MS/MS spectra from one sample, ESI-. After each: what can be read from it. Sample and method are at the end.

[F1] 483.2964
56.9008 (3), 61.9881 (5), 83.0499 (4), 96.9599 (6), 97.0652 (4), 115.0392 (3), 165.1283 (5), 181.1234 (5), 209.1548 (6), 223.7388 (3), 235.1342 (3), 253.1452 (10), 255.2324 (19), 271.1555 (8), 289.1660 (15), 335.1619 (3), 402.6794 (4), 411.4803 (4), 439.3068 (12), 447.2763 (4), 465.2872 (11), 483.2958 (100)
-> Ion formula probably C26H43O8-. Confidence 0.87. RT 12.3 min. CE 30.
Peaks:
- 83.0499 C5H7O-
- 97.0652 C6H9O-
- 115.0392 C5H7O3-
- 165.1283 C11H17O-
- 181.1234 C11H17O2-
- 209.1548 C13H21O2-
- 235.1342 C14H19O3-
- 253.1452 C14H21O4-
- 255.2324 C16H31O2-
- 271.1555 C14H23O5-
- 289.1660 C14H25O6-
- 439.3068 C25H43O6- (CO2 lost)
- 483.2958 C26H43O8- (precursor)

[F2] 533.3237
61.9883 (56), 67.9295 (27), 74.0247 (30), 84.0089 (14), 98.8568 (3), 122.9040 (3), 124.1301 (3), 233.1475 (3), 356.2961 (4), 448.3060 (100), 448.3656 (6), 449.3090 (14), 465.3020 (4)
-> Ion formula probably C28H50ClO7-. This ion alone may not settle the call. Much of the strong signal is not assigned to this ion. RT 12.3 min. CE 30.

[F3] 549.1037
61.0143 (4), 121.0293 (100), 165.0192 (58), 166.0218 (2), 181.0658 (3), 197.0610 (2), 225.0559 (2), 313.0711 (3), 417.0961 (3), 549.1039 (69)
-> [M-H]- of C28H22O12; a weak lead is O=C(O)c1ccc(C(=O)OCCOC(=O)c2ccc(C(=O)OCCOC(=O)c3ccc(C(=O)O)cc3)cc2)cc1 or something close to it. Confidence 0.50. RT 12.3 min. CE 30.
Peaks:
- 121.0293 C7H5O2-
- 165.0192 C8H5O4-
- 549.1039 C28H21O12- (precursor)
Candidates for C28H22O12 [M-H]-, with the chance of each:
- O=C(O)c1ccc(C(=O)OCCOC(=O)c2ccc(C(=O)OCCOC(=O)c3ccc(C(=O)O)cc3)cc2)cc1: 0.38
- something else: 0.62

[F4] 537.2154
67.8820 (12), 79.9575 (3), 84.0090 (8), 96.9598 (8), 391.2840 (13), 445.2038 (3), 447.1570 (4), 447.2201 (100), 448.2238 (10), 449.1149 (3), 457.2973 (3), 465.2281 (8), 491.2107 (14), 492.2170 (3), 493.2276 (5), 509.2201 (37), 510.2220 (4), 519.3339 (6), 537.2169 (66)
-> Precursor loses CO to 509.2201. Candidate ion formulas, none certain: C28H30FN4O6- 0.09. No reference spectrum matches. RT 12.3 min. CE 30.

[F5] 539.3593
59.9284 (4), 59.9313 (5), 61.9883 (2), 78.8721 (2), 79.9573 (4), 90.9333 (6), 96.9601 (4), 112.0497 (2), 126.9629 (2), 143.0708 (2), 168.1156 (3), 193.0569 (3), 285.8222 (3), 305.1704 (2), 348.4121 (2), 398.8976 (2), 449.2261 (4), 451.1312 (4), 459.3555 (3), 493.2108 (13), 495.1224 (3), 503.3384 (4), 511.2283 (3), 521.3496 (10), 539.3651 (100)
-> Precursor loses 2 H2O to 503.3384. No confident formula. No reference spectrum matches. RT 12.3 min. CE 30.

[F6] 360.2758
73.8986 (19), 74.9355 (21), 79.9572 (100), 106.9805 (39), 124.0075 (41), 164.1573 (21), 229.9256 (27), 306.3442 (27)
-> Ion formula probably C19H38NO5-. This scan alone may not settle the call. RT 12.3 min. CE 30.

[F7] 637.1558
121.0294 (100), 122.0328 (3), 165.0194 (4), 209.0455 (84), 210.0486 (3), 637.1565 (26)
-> [M-H]- of C32H30O14; best candidate, uncertain: O=C(OCCO)c1ccc(C(=O)OCCOC(=O)c2ccc(C(=O)OCCOC(=O)c3ccc(C(=O)OCCO)cc3)cc2)cc1. Confidence 0.68. RT 12.3 min. CE 30.
Peaks:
- 121.0294 C7H5O2-
- 209.0455 C10H9O5-
- 637.1565 C32H29O14- (precursor)
Candidates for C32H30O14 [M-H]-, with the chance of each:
- O=C(OCCO)c1ccc(C(=O)OCCOC(=O)c2ccc(C(=O)OCCOC(=O)c3ccc(C(=O)OCCO)cc3)cc2)cc1: 0.68
- O=C(OCCO)c1cccc(C(=O)OCCOC(=O)c2ccc(C(=O)OCCOC(=O)c3cccc(C(=O)OCCO)c3)cc2)c1: 0.05
- something else: 0.27

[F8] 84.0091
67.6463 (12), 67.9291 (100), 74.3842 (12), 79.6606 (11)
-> Ion formula probably C3H2NO2-. This scan alone may not settle the call. Much of the strong signal is not assigned to this ion. RT 12.4 min. CE 30.

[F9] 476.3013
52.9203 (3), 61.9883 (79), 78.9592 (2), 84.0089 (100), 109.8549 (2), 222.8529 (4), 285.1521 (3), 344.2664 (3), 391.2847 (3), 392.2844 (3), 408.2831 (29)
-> Ion formula probably C27H42NO6-. This ion alone may not settle the call. Confidence 0.71. RT 12.3 min. CE 30.
Peaks:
- 84.0089 C3H2NO2-

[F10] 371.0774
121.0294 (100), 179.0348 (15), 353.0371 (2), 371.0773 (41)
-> Likely formula C19H16O8 ([M-H]-, ion C19H15O8-). Confidence 0.85. RT 12.3 min. CE 30.
Peaks:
- 121.0294 C7H5O2-
- 179.0348 C9H7O4-
- 371.0773 C19H15O8- (precursor)

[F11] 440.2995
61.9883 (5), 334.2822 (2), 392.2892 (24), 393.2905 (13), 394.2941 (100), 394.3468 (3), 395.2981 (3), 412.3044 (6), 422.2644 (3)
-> Precursor loses CH2O2 to 394.2941. No confident formula. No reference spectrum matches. RT 12.3 min. CE 30.

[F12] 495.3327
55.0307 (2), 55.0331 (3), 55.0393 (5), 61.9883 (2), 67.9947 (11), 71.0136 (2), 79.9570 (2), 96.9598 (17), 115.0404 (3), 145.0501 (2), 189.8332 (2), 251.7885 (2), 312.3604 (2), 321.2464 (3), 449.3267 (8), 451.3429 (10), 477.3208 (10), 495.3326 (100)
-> Ion formula probably C28H47O7-. This scan alone may not settle the call. RT 12.4 min. CE 30.

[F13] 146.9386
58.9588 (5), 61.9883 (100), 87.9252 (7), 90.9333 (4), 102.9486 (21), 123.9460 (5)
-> Likely inorganic or metal-containing ion. This scan alone may not settle the call. Confidence 0.78. The spectrum may be mixed. RT 12.4 min. CE 30.

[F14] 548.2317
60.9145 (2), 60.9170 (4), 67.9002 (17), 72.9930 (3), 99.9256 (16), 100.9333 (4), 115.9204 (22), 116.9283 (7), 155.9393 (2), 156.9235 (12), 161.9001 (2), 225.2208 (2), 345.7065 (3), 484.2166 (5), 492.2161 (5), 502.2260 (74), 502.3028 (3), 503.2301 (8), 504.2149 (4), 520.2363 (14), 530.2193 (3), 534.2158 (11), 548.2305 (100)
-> Precursor loses CO to 520.2363, CH2O2 to 502.2260. No confident formula. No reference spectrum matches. RT 12.3 min. CE 30.

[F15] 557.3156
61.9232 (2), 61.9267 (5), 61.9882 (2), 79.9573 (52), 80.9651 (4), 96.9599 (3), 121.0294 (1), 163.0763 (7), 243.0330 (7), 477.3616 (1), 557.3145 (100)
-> Ion formula probably C29H49O8S-. Confidence 0.57. RT 12.3 min. CE 30.
Peaks:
- 80.9651 HO3S-
- 96.9599 HO4S-
- 163.0763 C10H11O2-
- 243.0330 C10H11O5S-
- 557.3145 C29H49O8S- (precursor)

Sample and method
MS platform: Thermo Scientific Q Exactive Plus
Repository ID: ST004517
